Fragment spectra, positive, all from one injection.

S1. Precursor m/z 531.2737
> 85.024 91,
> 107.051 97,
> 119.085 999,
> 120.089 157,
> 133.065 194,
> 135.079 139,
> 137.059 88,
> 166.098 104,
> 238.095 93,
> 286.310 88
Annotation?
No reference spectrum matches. Formula: undetermined. Small ions: 119.085 C9H11+. Eluted at 521 s.

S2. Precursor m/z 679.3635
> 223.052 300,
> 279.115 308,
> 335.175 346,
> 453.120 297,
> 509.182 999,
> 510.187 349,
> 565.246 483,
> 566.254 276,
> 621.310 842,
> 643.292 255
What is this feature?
Best ion formula, uncertain: C35H57N2O7P2+. Another ion of the same compound would help confirm this. Confidence 0.57. Eluted at 584 s.
Annotated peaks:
  621.310 C33H51O7P2+
  566.254 C29H44O7P2+•
  565.246 C29H43O7P2+
  509.182 C25H35O7P2+
  453.120 C21H27O7P2+
  279.115 C15H20O3P+
  223.052 C11H12O3P+

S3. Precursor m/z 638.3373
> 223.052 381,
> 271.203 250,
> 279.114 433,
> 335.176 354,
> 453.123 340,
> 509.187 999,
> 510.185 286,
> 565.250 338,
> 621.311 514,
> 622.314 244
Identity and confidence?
[M+NH4]+ of C33H50O7P2; best candidate, uncertain: CC(C)(C)c1ccc(OP2OCC3(CO2)COP(=O)(Oc2ccc(C(C)(C)C)cc2C(C)(C)C)OC3)c(C(C)(C)C)c1. Confidence 0.53. Eluted at 589 s.
Annotated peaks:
  621.311 C33H51O7P2+
  565.250 C29H43O7P2+
  509.187 C25H35O7P2+
  453.123 C21H27O7P2+
  279.114 C15H20O3P+
  223.052 C11H12O3P+
Candidates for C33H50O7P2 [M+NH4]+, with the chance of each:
  CC(C)(C)c1ccc(OP2OCC3(CO2)COP(=O)(Oc2ccc(C(C)(C)C)cc2C(C)(C)C)OC3)c(C(C)(C)C)c1 53%
  something else 47%

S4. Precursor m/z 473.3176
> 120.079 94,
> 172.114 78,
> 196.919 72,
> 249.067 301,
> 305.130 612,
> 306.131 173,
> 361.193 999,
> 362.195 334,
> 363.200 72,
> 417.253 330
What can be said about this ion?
Likely formula C29H45O3P ([M+H]+, ion C29H46O3P+). Class: Benzene and substituted derivatives. Confidence 0.87. Eluted at 596 s.
Annotated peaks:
  417.253 C25H38O3P+
  361.193 C21H30O3P+
  305.130 C17H22O3P+
  249.067 C13H14O3P+
Candidates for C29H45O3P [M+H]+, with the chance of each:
  CC(C)(C)c1ccc(OP(C)(=O)Oc2ccc(C(C)(C)C)cc2C(C)(C)C)c(C(C)(C)C)c1 25%
  bis(2,4-ditert-butylphenyl) methyl phosphite, COP(Oc1ccc(C(C)(C)C)cc1C(C)(C)C)Oc1ccc(C(C)(C)C)cc1C(C)(C)C 14%
  Cc1cc(C(C)(C)C)c(OP(O)Oc2ccc(C(C)(C)C)cc2C(C)(C)C)c(C(C)(C)C)c1 11%
  something else 50%

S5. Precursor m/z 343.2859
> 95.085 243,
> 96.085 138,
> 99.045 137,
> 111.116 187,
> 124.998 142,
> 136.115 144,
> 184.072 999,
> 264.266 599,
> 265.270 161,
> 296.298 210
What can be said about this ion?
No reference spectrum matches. Formula: undetermined. Small ions: 111.116 C8H15+, 95.085 C7H11+. Eluted at 530 s.

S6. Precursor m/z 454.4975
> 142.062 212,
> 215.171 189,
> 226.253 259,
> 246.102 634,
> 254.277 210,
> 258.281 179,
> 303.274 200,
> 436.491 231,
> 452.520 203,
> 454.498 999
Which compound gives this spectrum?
Best ion formula, uncertain: C30H64NO+. Some main peaks are unassigned, so the spectrum may be mixed. Eluted at 589 s.

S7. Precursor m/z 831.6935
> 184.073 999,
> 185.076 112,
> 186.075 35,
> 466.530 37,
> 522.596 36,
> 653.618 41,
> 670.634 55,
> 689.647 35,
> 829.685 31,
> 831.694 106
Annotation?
Likely formula C47H95N2O7P ([M+H]+, ion C47H96N2O7P+). Confidence 0.77. Eluted at 580 s.

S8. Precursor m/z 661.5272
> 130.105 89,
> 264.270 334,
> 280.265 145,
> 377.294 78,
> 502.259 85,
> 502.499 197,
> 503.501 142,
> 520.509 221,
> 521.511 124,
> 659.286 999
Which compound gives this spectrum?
Best ion formula, uncertain: C36H74N2O6P+. Eluted at 525 s.

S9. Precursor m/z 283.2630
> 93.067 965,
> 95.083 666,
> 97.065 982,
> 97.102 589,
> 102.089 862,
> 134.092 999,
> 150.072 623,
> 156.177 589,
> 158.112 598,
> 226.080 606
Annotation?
Best ion formula, uncertain: C18H35O2+. Some main peaks are unassigned, so the spectrum may be mixed. Eluted at 550 s.

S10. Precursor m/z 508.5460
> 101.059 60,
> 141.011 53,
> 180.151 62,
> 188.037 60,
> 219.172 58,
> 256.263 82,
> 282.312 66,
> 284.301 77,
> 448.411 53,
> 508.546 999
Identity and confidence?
Best ion formula, uncertain: C34H70NO+. A better scan would help confirm this. Eluted at 536 s.

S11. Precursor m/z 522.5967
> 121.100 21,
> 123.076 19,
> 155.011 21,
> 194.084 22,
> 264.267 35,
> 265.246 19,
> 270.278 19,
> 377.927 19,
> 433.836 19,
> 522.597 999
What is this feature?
Best ion formula, uncertain: C36H76N+. Eluted at 526 s.

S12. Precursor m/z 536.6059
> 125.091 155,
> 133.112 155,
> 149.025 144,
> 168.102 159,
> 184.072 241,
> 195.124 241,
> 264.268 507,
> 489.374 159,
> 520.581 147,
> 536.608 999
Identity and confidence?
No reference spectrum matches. Formula: undetermined. Eluted at 577 s.

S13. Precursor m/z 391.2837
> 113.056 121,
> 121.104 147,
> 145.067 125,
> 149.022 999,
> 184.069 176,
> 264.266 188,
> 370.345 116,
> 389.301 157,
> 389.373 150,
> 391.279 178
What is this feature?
Best ion formula, uncertain: C24H39O4+. Some main peaks are unassigned, so the spectrum may be mixed. Eluted at 598 s.

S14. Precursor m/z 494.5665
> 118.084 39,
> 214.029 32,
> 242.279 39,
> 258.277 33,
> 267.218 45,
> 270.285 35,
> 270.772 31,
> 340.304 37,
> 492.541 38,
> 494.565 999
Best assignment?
Best ion formula, uncertain: C34H72N+. A better scan would help confirm this. Eluted at 553 s.

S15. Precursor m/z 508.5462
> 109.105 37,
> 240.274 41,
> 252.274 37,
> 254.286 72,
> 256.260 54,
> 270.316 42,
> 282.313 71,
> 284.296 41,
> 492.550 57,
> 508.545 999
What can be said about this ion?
Best ion formula, uncertain: C34H70NO+. A better scan would help confirm this. Eluted at 569 s.

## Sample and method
Study organism: Pseudomonas aeruginosa group
Mass spectrometer: maXis
Sample metadata: setting: pH 6; material: sputum culture in artificial CF medium
Dataset: WinCF pH Experiments
MassIVE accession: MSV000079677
